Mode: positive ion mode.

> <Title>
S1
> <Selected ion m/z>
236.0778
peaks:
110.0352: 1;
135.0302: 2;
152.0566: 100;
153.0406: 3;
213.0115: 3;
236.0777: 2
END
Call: C9H10N5O3+; most likely C9H9N5O3 as [M+H]+. No structure assigned. Likely class: Imidazopyrimidines. Energy setting: 30.
Assigned peaks: 152.0566 = C5H6N5O+ loss of C4H4O2; 236.0777 = precursor
Possible structures for C9H9N5O3 [M+H]+ (probability): N-(9-acetyl-6-oxo-1H-purin-2-yl)acetamide, CC(=O)Nc1nc2c(ncn2C(C)=O)c(=O)[nH]1 8%; CC(=O)CC(=O)Nc1nc2nc[nH]c2c(=O)[nH]1 (in silico) 3%; other 89%

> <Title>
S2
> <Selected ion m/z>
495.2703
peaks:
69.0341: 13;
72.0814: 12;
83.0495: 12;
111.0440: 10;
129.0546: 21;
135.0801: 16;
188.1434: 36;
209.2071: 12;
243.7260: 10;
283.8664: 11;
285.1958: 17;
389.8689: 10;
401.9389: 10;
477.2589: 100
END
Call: Ion formula probably C25H39N2O8+. Energy setting: 30.

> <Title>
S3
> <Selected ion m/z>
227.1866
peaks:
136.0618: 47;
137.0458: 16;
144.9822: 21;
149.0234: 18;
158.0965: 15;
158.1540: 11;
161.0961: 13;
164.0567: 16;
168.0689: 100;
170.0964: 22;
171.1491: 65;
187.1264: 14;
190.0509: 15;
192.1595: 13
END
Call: Ion formula probably C11H23N4O+. This scan alone may not settle the call. Much of the strong signal is not assigned to this ion.

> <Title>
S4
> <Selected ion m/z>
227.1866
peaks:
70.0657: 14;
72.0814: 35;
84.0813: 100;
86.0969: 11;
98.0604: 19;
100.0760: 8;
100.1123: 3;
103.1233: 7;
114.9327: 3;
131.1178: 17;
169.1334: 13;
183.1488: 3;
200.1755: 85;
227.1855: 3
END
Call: C11H23N4O+; most likely C11H22N4O as [M+H]+. No structure assigned. Energy setting: 30.
Assigned peaks: 70.0657 = C4H8N+ loss of C7H15N3O; 72.0814 = C4H10N+ loss of C7H13N3O; 84.0813 = C5H10N+ loss of C6H13N3O; 86.0969 = C5H12N+ loss of C6H11N3O; 98.0604 = C5H8NO+ loss of C6H15N3; 100.0760 = C5H10NO+ loss of C6H13N3; 103.1233 = C5H15N2+ loss of C6H8N2O; 131.1178 = C6H15N2O+ loss of C5H8N2; 169.1334 = C9H17N2O+ loss of C2H6N2; 200.1755 = C10H22N3O+ loss of HCN; 227.1855 = precursor

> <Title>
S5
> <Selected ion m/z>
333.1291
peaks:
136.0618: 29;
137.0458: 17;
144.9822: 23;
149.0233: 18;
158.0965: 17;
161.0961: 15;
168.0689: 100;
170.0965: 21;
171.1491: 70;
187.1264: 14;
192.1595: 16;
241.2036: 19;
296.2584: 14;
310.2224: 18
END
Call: Low-mass fragments fit 171.1491 C9H19N2O+, 161.0961 C11H13O+, 149.0233 C8H5O3+, 137.0458 C5H5N4O+, 136.0618 C5H6N5+. Formula candidates: C13H21N2O8+ 0.27.

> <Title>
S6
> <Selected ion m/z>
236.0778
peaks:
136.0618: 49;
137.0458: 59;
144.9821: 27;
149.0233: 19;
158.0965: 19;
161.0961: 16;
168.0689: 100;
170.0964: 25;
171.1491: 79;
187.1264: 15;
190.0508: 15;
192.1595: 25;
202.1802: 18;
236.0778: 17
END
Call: Ion formula probably C9H10N5O3+. This scan alone may not settle the call. Much of the strong signal is not assigned to this ion.

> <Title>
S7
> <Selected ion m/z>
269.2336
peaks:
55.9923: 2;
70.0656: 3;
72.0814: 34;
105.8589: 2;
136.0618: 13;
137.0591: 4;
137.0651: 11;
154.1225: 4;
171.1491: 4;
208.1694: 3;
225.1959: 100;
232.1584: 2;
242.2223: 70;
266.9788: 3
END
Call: Precursor loses HCN to 242.2223. Low-mass fragments fit 72.0814 C4H10N+. Energy setting: 30.

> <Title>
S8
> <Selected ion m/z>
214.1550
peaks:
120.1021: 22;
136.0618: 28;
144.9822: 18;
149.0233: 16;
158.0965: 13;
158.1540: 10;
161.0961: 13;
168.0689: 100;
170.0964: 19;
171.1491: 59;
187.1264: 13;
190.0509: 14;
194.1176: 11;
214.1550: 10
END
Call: Ion formula C10H20N3O2+; adduct and structure open. This scan alone may not settle the call. Much of the strong signal is not assigned to this ion.

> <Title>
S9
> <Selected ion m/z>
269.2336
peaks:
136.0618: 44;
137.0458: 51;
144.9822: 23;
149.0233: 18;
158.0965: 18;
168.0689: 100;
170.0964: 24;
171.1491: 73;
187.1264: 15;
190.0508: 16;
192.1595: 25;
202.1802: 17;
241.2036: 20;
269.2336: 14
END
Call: Precursor loses C2H4 to 241.2036. Low-mass fragments fit 171.1491 C9H19N2O+.

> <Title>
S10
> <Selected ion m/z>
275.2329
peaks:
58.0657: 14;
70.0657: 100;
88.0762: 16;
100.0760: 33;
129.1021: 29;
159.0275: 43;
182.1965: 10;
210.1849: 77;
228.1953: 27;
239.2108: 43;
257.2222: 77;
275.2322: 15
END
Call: Ion formula probably C14H31N2O3+. Energy setting: 30.
Assigned peaks: 58.0657 = C3H8N+; 70.0657 = C4H8N+; 88.0762 = C4H10NO+ loss of C10H21NO2; 100.0760 = C5H10NO+ loss of C9H21NO2; 129.1021 = C6H13N2O+ loss of C8H18O2; 210.1849 = C13H24NO+ loss of CH7NO2; 257.2222 = C14H29N2O2+ loss of H2O; 275.2322 = precursor

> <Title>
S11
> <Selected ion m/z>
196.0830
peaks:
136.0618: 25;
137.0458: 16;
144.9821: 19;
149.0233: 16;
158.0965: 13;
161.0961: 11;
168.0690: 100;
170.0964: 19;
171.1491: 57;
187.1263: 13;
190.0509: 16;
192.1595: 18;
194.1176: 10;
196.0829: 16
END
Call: Ion formula C7H10N5O2+; adduct and structure open. This scan alone may not settle the call. Much of the strong signal is not assigned to this ion.

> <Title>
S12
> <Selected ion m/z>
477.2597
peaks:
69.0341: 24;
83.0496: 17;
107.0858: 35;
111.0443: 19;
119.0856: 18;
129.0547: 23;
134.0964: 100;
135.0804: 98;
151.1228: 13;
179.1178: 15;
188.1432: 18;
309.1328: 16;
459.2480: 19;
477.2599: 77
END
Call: Ion formula probably C25H37N2O7+. Energy setting: 30.
Assigned peaks: 69.0341 = C4H5O+; 83.0496 = C5H7O+; 107.0858 = C8H11+; 111.0443 = C6H7O2+; 119.0856 = C9H11+; 129.0547 = C6H9O3+; 134.0964 = C9H12N+; 135.0804 = C9H11O+; 151.1228 = C9H15N2+; 179.1178 = C10H15N2O+; 188.1432 = C13H18N+; 477.2599 = precursor

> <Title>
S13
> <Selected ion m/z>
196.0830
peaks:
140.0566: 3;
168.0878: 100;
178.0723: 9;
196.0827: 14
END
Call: C7H10N5O2+; most likely C7H9N5O2 as [M+H]+. No structure assigned. Energy setting: 30.
Assigned peaks: 168.0878 = C6H10N5O+ loss of CO; 178.0723 = C7H8N5O+ loss of H2O; 196.0827 = precursor

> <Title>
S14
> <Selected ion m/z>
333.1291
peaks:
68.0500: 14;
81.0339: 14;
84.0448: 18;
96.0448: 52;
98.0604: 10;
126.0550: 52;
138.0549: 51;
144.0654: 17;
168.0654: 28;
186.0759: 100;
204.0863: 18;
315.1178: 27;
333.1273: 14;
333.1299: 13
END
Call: Ion formula probably C13H21N2O8+. Energy setting: 30.
Assigned peaks: 68.0500 = C4H6N+; 81.0339 = C5H5O+; 84.0448 = C4H6NO+; 96.0448 = C5H6NO+; 98.0604 = C5H8NO+; 126.0550 = C6H8NO2+; 138.0549 = C7H8NO2+ loss of C6H13NO6; 144.0654 = C6H10NO3+ loss of C7H11NO5; 168.0654 = C8H10NO3+ loss of C5H11NO5; 186.0759 = C8H12NO4+ loss of C5H9NO4; 204.0863 = C8H14NO5+ loss of C5H7NO3; 333.1273 = precursor; 333.1299 = precursor

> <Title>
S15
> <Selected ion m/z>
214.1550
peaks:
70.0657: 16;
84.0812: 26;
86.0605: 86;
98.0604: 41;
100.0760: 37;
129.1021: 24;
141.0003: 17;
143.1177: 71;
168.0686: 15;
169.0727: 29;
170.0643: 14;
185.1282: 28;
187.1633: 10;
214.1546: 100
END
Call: C10H20N3O2+; most likely C10H19N3O2 as [M+H]+. No structure assigned. Energy setting: 30.
Assigned peaks: 70.0657 = C4H8N+ loss of C6H12N2O2; 84.0812 = C5H10N+ loss of C5H10N2O2; 86.0605 = C4H8NO+ loss of C6H12N2O; 98.0604 = C5H8NO+ loss of C5H12N2O; 100.0760 = C5H10NO+ loss of C5H10N2O; 129.1021 = C6H13N2O+ loss of C4H7NO; 143.1177 = C7H15N2O+ loss of C3H5NO; 185.1282 = C9H17N2O2+ loss of CH3N; 214.1546 = precursor
